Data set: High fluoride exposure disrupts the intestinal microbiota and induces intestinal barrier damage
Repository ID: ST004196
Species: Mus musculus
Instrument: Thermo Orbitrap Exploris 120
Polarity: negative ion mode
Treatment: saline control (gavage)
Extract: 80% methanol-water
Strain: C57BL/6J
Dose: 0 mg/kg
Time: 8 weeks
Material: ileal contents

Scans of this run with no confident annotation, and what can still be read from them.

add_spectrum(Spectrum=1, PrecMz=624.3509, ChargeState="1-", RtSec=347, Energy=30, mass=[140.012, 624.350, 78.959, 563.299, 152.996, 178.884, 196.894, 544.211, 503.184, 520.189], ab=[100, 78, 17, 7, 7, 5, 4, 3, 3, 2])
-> Best ion formula, uncertain: C29H55NO11P-.
Peak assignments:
- 78.959 O3P-
- 140.012 C2H7NO4P-
- 152.996 C3H6O5P-
- 563.299 C27H48O10P- (loss of C2H7NO)
- 624.350 C29H55NO11P- (precursor)

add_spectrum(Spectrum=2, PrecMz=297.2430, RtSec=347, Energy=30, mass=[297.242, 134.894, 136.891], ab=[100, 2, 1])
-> Composition C18H33O3-; not identified further. A better scan would help confirm this.

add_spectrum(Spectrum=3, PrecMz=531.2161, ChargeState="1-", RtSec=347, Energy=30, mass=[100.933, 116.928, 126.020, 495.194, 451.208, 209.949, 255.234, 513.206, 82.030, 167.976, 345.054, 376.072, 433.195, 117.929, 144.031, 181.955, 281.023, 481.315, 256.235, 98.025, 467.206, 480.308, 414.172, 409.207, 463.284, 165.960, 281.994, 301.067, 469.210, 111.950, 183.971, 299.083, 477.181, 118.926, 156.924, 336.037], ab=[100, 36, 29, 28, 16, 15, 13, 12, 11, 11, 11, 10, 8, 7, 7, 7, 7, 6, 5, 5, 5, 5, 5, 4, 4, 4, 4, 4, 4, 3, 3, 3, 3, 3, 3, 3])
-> Precursor loses H2O to 513.206, 2 H2O to 495.194.

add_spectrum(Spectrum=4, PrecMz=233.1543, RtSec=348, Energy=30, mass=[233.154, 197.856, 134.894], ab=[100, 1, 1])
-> Best ion formula, uncertain: C15H21O2-. A better scan would help confirm this.

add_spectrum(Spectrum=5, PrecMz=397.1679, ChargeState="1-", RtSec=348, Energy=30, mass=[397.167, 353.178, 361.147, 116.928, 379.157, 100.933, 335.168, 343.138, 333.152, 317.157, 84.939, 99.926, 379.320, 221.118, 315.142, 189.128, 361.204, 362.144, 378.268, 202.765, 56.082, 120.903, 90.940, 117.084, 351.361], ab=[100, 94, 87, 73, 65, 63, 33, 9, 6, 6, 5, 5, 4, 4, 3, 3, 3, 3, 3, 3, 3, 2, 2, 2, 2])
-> Precursor loses H2O to 379.157, 2 H2O to 361.147, CO2 to 353.178.

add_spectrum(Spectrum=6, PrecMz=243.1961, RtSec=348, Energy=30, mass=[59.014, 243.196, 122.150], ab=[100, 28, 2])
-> Tentatively 2-hydroxymyristate, CCCCCCCCCCCCC(O)C(=O)O or a related isomer (C14H28O3, [M-H]-). Likely class: Fatty Acyls. A better scan would help confirm this.
Structure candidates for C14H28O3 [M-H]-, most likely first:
- 2-hydroxymyristate, CCCCCCCCCCCCC(O)C(=O)O, p=0.55
- none of these, p=0.45
Peak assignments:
- 59.014 C2H3O2- (loss of C12H24O)
- 243.196 C14H27O3- (precursor)

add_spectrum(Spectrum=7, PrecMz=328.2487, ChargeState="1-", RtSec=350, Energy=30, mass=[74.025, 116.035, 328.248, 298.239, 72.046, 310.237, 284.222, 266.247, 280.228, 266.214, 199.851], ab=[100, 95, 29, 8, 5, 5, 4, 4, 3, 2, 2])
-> Likely 3-hydroxyhexadecanoyl glycine, CCCCCCCCCCCCCC(O)CC(=O)NCC(=O)O or a close isomer (C18H35NO4, [M-H]-).
Structure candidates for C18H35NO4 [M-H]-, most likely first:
- 3-hydroxyhexadecanoyl glycine, CCCCCCCCCCCCCC(O)CC(=O)NCC(=O)O, p=0.84
- none of these, p=0.16
Peak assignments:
- 72.046 C3H6NO-
- 74.025 C2H4NO2-
- 116.035 C4H6NO3-
- 284.222 C16H30NO3- (loss of C2H4O)
- 298.239 C17H32NO3- (loss of CH2O)
- 328.248 C18H34NO4- (precursor)

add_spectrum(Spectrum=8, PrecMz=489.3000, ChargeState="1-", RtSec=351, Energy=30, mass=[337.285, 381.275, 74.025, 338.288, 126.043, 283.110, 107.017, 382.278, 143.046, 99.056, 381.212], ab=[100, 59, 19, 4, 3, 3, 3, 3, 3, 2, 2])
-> Tentative formulas, best first: C24H45N2O6S- (83% of fragment height).

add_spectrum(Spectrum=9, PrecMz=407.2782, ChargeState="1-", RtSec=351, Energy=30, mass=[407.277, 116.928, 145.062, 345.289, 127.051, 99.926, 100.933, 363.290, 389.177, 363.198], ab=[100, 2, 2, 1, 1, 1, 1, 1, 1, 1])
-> Unassigned.

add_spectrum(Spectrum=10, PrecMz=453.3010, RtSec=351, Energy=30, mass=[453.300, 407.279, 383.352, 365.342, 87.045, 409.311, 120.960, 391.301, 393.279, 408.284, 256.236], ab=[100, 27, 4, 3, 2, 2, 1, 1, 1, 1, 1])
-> Ion C29H41O4-, likely [M-H]- of C29H42O4; structure open. The spectrum may be mixed.

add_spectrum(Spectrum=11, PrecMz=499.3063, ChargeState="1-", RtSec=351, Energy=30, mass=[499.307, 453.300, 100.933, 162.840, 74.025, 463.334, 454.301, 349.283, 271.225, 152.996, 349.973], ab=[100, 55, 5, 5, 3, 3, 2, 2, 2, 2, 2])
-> Best ion formula, uncertain: C30H43O6-. A better scan would help confirm this.
Peak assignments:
- 453.300 C29H41O4- (loss of CH2O2)
- 499.307 C30H43O6- (precursor)

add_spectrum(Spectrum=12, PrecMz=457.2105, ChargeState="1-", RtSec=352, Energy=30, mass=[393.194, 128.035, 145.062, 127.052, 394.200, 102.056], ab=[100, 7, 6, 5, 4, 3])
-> Tentative formulas, best first: C21H34N2O7P- (69% of fragment height). Precursor loses CH2O2 + H2O to 393.194.

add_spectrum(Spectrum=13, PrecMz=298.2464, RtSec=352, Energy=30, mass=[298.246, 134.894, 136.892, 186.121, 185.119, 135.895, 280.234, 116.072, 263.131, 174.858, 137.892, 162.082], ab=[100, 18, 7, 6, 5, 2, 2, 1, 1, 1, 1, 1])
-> Composition C18H33O3-; not identified further. What was isolated is the M+1 isotope of that ion.

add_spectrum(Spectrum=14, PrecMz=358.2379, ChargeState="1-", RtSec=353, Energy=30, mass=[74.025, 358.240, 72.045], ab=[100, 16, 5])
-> Best ion formula, uncertain: C22H32NO3-.
Peak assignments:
- 72.045 C3H6NO-
- 74.025 C2H4NO2-
- 358.240 C22H32NO3- (precursor)

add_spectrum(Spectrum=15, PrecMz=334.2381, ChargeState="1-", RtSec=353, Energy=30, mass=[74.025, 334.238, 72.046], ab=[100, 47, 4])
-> A weak lead: FA 18:3 amide of glycine, C20H33NO3, [M-H]-.
Peak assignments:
- 72.046 C3H6NO-
- 74.025 C2H4NO2-
- 334.238 C20H32NO3- (precursor)

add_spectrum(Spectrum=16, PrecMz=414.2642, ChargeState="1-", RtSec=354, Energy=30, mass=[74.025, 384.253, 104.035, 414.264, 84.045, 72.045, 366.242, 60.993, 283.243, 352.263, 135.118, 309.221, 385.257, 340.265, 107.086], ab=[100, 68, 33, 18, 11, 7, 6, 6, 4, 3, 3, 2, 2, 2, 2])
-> Probably FA 22:6 amide of serine, C25H37NO4, as [M-H]-.
Peak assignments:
- 60.993 CHO3-
- 72.045 C3H6NO-
- 74.025 C2H4NO2-
- 84.045 C4H6NO-
- 104.035 C3H6NO3-
- 384.253 C24H34NO3- (loss of CH2O)
- 414.264 C25H36NO4- (precursor)
